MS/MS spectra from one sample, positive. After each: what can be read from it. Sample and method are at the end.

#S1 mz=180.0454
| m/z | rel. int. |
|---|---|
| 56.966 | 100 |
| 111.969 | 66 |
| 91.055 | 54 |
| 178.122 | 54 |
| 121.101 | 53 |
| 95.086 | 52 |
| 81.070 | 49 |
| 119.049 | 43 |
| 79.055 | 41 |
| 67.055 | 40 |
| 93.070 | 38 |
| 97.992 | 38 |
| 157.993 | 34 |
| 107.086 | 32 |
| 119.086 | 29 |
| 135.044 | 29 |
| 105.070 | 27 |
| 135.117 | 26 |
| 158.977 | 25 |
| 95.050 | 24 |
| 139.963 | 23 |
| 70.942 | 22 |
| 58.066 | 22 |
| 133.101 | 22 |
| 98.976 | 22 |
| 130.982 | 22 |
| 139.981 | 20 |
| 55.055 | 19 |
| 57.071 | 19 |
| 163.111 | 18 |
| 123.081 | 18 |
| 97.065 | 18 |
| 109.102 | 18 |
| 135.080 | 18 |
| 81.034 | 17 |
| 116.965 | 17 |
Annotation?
Small ions: 105.070 C8H9+, 58.066 C3H8N+. No confident formula. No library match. Retention time: 142 s.

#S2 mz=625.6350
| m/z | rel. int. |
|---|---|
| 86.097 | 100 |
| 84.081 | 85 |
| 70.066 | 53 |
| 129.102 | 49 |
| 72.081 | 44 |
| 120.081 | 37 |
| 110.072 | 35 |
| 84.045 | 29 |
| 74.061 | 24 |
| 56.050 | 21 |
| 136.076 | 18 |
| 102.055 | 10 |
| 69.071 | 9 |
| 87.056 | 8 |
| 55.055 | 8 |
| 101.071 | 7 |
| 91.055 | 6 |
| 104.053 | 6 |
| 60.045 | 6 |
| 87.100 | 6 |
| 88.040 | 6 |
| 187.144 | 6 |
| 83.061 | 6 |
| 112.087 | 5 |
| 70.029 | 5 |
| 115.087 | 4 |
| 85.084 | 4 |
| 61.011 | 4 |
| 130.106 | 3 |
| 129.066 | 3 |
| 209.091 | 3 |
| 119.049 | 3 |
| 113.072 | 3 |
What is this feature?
Small ions: 136.076 C8H10NO+, 129.102 C6H13N2O+, 120.081 C8H10N+, 110.072 C5H8N3+, 102.055 C4H8NO2+, 101.071 C4H9N2O+, 91.055 C7H7+, 88.040 C3H6NO2+, 87.056 C3H7N2O+, 86.097 C5H12N+, 84.081 C5H10N+, 84.045 C4H6NO+, 83.061 C4H7N2+, 74.061 C3H8NO+, 72.081 C4H10N+, 70.066 C4H8N+, 69.071 C5H9+, 60.045 C2H6NO+. Candidate ion formulas, none certain: C38H81N4O2+, score 0.13. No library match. Retention time: 145 s.

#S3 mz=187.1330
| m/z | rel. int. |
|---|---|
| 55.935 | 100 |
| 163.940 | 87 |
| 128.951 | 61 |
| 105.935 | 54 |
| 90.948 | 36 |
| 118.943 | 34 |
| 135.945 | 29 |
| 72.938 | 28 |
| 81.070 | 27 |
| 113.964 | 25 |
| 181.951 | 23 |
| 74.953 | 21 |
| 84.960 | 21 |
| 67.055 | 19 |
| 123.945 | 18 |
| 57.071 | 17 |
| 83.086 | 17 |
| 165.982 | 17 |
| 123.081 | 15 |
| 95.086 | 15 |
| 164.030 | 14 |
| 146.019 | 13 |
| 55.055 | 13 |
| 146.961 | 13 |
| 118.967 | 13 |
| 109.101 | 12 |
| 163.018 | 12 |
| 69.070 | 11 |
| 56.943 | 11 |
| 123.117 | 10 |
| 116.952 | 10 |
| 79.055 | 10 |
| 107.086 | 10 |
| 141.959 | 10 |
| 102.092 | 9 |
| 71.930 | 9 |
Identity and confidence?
Reads as inorganic or metal-containing ion. Estimated probability 0.80. Retention time: 131 s.

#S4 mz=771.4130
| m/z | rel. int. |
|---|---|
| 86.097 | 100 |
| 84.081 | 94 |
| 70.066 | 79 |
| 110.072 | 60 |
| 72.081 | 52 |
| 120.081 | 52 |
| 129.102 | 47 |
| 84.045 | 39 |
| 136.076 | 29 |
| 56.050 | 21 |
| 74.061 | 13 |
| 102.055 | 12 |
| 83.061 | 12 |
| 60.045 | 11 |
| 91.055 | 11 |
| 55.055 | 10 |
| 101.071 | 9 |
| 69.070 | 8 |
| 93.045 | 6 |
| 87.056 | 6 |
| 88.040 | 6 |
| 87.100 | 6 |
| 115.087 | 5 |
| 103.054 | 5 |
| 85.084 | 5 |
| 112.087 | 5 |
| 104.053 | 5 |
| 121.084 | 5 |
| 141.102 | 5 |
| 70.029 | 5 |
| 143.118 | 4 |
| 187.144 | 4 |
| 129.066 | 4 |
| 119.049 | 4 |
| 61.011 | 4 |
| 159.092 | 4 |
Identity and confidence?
Small ions: 136.076 C8H10NO+, 129.102 C6H13N2O+, 120.081 C8H10N+, 115.087 C5H11N2O+, 110.072 C5H8N3+, 103.054 C8H7+, 102.055 C4H8NO2+, 101.071 C4H9N2O+, 93.045 C5H5N2+, 91.055 C7H7+, 88.040 C3H6NO2+, 87.056 C3H7N2O+, 86.097 C5H12N+, 84.081 C5H10N+, 84.045 C4H6NO+, 83.061 C4H7N2+, 74.061 C3H8NO+, 72.081 C4H10N+, 70.066 C4H8N+, 69.070 C5H9+, 60.045 C2H6NO+, 56.050 C3H6N+. No confident formula. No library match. Retention time: 143 s.

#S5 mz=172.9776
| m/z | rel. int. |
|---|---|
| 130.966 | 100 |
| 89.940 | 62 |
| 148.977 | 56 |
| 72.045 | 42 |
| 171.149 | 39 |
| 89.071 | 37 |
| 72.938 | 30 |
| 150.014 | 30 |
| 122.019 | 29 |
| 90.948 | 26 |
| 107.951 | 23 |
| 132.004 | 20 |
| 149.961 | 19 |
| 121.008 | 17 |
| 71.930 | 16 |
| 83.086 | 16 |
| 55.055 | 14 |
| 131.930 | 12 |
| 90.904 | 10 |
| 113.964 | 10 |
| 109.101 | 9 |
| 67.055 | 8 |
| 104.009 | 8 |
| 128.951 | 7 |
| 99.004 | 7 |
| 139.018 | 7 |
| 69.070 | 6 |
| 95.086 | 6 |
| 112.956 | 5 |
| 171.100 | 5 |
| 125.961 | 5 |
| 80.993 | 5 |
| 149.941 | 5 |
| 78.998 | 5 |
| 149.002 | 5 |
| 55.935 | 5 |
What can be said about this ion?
Reads as inorganic or metal-containing ion. Estimated probability 0.80. Retention time: 140 s.

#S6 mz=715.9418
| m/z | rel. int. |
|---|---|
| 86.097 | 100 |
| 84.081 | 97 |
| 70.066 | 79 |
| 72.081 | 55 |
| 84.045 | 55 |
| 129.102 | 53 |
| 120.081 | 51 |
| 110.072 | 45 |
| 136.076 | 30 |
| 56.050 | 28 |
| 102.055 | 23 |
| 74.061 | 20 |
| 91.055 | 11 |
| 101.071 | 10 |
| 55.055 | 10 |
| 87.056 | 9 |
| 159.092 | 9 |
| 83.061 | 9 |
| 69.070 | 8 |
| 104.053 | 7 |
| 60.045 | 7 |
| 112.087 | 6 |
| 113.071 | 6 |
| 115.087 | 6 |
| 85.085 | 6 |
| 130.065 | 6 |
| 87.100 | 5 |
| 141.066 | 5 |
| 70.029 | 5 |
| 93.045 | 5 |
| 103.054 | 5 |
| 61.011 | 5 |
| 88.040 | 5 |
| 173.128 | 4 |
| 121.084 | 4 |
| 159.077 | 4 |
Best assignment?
Small ions: 159.092 C10H11N2+, 141.066 C6H9N2O2+, 136.076 C8H10NO+, 130.065 C9H8N+, 129.102 C6H13N2O+, 120.081 C8H10N+, 115.087 C5H11N2O+, 113.071 C5H9N2O+, 112.087 C5H10N3+, 110.072 C5H8N3+, 102.055 C4H8NO2+, 101.071 C4H9N2O+, 93.045 C5H5N2+, 91.055 C7H7+, 87.056 C3H7N2O+, 86.097 C5H12N+, 84.081 C5H10N+, 84.045 C4H6NO+, 83.061 C4H7N2+, 74.061 C3H8NO+, 72.081 C4H10N+, 70.066 C4H8N+, 70.029 C3H4NO+, 69.070 C5H9+, 60.045 C2H6NO+, 56.050 C3H6N+. No confident formula. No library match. Retention time: 146 s.

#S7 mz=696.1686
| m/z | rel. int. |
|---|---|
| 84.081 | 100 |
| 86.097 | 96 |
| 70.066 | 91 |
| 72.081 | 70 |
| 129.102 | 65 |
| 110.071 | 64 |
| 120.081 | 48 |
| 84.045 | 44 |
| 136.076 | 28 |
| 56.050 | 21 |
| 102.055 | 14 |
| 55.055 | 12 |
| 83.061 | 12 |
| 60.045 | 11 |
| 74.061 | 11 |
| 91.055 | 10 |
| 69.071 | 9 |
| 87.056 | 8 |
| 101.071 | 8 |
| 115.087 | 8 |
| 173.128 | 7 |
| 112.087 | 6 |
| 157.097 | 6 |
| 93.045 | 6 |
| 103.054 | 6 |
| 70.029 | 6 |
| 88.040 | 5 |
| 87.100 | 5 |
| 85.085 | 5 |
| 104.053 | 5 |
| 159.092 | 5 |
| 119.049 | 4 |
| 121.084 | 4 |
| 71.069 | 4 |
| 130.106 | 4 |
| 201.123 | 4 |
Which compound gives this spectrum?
Small ions: 157.097 C7H13N2O2+, 136.076 C8H10NO+, 129.102 C6H13N2O+, 120.081 C8H10N+, 115.087 C5H11N2O+, 112.087 C5H10N3+, 110.071 C5H8N3+, 103.054 C8H7+, 102.055 C4H8NO2+, 101.071 C4H9N2O+, 93.045 C5H5N2+, 91.055 C7H7+, 88.040 C3H6NO2+, 87.056 C3H7N2O+, 86.097 C5H12N+, 84.081 C5H10N+, 84.045 C4H6NO+, 83.061 C4H7N2+, 74.061 C3H8NO+, 72.081 C4H10N+, 70.066 C4H8N+, 70.029 C3H4NO+, 69.071 C5H9+, 60.045 C2H6NO+, 56.050 C3H6N+, 55.055 C4H7+. No confident formula. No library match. Retention time: 146 s.

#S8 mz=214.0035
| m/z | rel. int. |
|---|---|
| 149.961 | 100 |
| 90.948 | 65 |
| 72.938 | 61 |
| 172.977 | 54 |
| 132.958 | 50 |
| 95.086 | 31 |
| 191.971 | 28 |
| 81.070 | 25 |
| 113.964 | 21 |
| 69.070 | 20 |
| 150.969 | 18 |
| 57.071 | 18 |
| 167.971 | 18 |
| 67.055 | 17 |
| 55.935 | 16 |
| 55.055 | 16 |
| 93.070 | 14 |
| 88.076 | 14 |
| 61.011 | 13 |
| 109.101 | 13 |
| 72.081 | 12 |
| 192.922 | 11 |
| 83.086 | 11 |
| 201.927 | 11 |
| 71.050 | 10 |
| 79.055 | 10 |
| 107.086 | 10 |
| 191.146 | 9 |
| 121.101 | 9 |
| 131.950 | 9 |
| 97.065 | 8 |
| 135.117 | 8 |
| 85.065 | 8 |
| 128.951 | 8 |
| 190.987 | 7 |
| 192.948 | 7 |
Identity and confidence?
Likely iron adduct ion: FeC6H10N2O3+. Estimated probability 0.84. Retention time: 130 s.

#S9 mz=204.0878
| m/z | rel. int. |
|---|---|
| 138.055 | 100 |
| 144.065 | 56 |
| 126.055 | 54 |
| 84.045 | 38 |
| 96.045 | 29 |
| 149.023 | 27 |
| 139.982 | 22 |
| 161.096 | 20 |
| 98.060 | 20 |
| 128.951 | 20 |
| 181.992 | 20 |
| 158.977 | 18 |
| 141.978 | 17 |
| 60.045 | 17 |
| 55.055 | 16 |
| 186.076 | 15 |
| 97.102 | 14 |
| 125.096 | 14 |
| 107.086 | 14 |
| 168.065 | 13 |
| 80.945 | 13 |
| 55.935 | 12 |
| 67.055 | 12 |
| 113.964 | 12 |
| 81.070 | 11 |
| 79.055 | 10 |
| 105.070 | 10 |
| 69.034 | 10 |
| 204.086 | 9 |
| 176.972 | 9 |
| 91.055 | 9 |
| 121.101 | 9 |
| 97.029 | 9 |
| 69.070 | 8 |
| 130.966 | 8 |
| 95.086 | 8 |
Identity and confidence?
Small ions: 144.065 C6H10NO3+, 138.055 C7H8NO2+, 126.055 C6H8NO2+, 125.096 C8H13O+, 98.060 C5H8NO+, 97.029 C5H5O2+, 96.045 C5H6NO+, 84.045 C4H6NO+, 69.070 C5H9+, 69.034 C4H5O+, 67.055 C5H7+, 60.045 C2H6NO+, 55.055 C4H7+. No confident formula. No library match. Retention time: 143 s.

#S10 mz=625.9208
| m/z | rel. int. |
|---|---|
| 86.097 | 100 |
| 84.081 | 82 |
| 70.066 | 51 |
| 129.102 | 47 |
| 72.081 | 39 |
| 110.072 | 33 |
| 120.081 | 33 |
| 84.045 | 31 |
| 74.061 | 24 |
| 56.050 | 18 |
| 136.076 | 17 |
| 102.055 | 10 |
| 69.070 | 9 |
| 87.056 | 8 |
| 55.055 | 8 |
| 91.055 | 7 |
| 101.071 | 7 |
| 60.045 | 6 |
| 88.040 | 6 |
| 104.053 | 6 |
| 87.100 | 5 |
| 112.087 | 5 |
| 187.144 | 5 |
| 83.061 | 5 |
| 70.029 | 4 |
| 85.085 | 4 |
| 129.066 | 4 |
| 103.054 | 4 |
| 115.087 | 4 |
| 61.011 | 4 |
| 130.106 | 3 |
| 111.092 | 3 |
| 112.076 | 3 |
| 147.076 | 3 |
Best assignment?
Small ions: 136.076 C8H10NO+, 129.102 C6H13N2O+, 120.081 C8H10N+, 110.072 C5H8N3+, 102.055 C4H8NO2+, 101.071 C4H9N2O+, 91.055 C7H7+, 88.040 C3H6NO2+, 87.056 C3H7N2O+, 86.097 C5H12N+, 84.081 C5H10N+, 84.045 C4H6NO+, 74.061 C3H8NO+, 72.081 C4H10N+, 70.066 C4H8N+, 69.070 C5H9+, 60.045 C2H6NO+, 56.050 C3H6N+. No confident formula. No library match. Retention time: 145 s.

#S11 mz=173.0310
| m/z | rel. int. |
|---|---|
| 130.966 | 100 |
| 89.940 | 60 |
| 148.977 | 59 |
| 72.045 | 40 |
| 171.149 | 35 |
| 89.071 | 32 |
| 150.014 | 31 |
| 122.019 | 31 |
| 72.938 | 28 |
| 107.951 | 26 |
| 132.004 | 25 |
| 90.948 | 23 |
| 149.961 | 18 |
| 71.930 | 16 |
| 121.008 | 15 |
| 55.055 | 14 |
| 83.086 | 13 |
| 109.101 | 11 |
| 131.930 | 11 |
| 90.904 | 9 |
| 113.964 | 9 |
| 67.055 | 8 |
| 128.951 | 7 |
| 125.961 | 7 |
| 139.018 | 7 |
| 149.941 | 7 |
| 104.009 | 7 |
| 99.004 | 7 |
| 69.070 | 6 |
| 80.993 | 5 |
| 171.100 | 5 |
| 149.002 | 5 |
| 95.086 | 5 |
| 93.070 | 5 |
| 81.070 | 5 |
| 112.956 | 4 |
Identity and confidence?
Reads as inorganic or metal-containing ion. Estimated probability 0.80. Retention time: 142 s.

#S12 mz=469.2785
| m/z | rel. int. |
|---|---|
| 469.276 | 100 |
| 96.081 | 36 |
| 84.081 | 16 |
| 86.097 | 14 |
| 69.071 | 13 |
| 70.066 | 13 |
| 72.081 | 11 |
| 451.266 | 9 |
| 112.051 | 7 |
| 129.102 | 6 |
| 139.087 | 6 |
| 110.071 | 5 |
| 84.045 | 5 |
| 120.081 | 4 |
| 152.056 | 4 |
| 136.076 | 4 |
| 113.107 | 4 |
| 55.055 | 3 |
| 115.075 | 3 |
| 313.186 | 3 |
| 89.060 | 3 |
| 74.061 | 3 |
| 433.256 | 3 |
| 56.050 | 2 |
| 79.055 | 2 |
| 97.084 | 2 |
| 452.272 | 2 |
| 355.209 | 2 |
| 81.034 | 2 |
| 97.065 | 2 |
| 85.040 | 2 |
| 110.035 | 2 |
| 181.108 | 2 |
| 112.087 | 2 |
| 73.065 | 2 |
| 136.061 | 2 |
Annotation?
Tentatively O=C(O)CCCCCNc1nc(NCCCCCC(=O)O)nc(NCCCCCC(=O)O)n1 (C21H36N6O6, [M+H]+). Estimated probability 0.61. Retention time: 141 s.
Structure candidates for C21H36N6O6 [M+H]+, most likely first: O=C(O)CCCCCNc1nc(NCCCCCC(=O)O)nc(NCCCCCC(=O)O)n1: 61% | CCC(CCNc1nc(NCCC(CC)C(=O)O)nc(NCCC(CC)C(=O)O)n1)C(=O)O: 4% | other: 35%
Assigned peaks: m/z 55.055 C4H7+ | m/z 56.050 C3H6N+ | m/z 69.071 C5H9+ | m/z 70.066 C4H8N+ | m/z 72.081 C4H10N+ | m/z 73.065 C4H9O+ | m/z 74.061 C3H8NO+ | m/z 79.055 C6H7+ | m/z 81.034 C5H5O+ | m/z 84.045 C4H6NO+ | m/z 84.081 C5H10N+ | m/z 85.040 C3H5N2O+ | m/z 86.097 C5H12N+ | m/z 96.081 C6H10N+ | m/z 97.065 C6H9O+ | m/z 110.035 C4H4N3O+ | m/z 110.071 C5H8N3+ | m/z 112.051 C4H6N3O+ | m/z 112.087 C5H10N3+ | m/z 113.107 C6H13N2+ | m/z 115.075 C6H11O2+ | m/z 120.081 C8H10N+ | m/z 129.102 C6H13N2O+ | m/z 136.076 C8H10NO+ | m/z 139.087 C7H11N2O+ | m/z 355.209 C15H27N6O4+ loss of C6H10O2 | m/z 433.256 C21H33N6O4+ loss of 2 H2O | m/z 451.266 C21H35N6O5+ loss of H2O | m/z 469.276 precursor

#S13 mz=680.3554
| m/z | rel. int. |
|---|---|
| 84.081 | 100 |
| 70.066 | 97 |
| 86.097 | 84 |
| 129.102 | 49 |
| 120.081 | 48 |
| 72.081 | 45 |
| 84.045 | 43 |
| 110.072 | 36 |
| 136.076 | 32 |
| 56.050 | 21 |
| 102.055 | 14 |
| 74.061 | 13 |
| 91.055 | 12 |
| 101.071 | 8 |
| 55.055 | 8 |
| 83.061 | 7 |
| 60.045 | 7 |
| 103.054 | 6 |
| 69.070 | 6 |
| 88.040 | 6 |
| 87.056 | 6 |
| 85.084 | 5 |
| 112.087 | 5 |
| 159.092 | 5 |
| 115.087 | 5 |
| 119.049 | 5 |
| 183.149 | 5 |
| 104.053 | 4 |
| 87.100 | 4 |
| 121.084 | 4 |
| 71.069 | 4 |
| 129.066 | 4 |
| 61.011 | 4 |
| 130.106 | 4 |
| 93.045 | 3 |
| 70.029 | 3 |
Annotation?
Small ions: 159.092 C10H11N2+, 136.076 C8H10NO+, 129.102 C6H13N2O+, 120.081 C8H10N+, 115.087 C5H11N2O+, 112.087 C5H10N3+, 110.072 C5H8N3+, 103.054 C8H7+, 102.055 C4H8NO2+, 101.071 C4H9N2O+, 91.055 C7H7+, 88.040 C3H6NO2+, 87.056 C3H7N2O+, 86.097 C5H12N+, 84.081 C5H10N+, 84.045 C4H6NO+, 83.061 C4H7N2+, 74.061 C3H8NO+, 72.081 C4H10N+, 70.066 C4H8N+, 69.070 C5H9+, 60.045 C2H6NO+, 56.050 C3H6N+, 55.055 C4H7+. No confident formula. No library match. Retention time: 145 s.

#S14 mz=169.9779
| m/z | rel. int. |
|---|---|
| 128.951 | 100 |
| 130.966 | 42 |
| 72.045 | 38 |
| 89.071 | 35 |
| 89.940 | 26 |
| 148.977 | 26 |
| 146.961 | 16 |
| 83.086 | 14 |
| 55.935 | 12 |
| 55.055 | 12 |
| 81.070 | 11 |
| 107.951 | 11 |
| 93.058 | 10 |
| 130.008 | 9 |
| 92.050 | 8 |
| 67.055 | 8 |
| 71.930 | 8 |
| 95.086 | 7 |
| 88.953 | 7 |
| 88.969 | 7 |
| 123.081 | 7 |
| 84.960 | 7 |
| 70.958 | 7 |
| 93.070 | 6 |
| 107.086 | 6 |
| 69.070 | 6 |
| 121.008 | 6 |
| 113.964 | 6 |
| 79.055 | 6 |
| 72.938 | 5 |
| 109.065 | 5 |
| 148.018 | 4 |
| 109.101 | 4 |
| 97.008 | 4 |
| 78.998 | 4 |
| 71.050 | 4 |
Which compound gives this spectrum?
Reads as inorganic or metal-containing ion. Estimated probability 0.80. Retention time: 140 s.

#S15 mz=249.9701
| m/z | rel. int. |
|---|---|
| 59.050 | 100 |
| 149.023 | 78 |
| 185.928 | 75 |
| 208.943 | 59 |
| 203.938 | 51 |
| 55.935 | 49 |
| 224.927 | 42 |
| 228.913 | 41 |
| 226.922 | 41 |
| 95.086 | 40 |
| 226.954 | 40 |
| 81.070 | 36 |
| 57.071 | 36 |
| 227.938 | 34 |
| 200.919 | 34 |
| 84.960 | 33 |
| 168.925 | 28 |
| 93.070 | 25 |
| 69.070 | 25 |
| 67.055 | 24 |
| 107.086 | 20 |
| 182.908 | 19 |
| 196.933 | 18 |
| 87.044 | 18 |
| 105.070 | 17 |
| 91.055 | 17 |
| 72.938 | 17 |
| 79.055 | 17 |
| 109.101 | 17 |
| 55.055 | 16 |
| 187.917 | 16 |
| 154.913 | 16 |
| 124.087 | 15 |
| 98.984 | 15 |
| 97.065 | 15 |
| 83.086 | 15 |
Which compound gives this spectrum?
No confident formula. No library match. Retention time: 128 s.

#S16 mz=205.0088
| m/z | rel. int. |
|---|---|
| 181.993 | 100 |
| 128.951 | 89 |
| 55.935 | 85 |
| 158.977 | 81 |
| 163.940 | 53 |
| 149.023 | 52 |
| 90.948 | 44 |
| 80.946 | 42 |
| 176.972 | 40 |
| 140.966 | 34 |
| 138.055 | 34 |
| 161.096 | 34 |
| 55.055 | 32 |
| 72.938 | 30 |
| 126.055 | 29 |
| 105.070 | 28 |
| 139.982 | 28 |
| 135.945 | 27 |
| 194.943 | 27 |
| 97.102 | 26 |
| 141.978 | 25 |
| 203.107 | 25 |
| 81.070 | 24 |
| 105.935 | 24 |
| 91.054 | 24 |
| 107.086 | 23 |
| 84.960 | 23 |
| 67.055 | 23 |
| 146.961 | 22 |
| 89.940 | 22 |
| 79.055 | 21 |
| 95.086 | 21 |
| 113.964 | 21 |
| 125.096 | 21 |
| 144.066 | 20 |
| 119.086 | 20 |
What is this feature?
No confident formula. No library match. Retention time: 127 s.

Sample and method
Mass spectrometer: Q Exactive
Run details: method: C8 column, positive mode, Q Exactive; run type: blank
Title: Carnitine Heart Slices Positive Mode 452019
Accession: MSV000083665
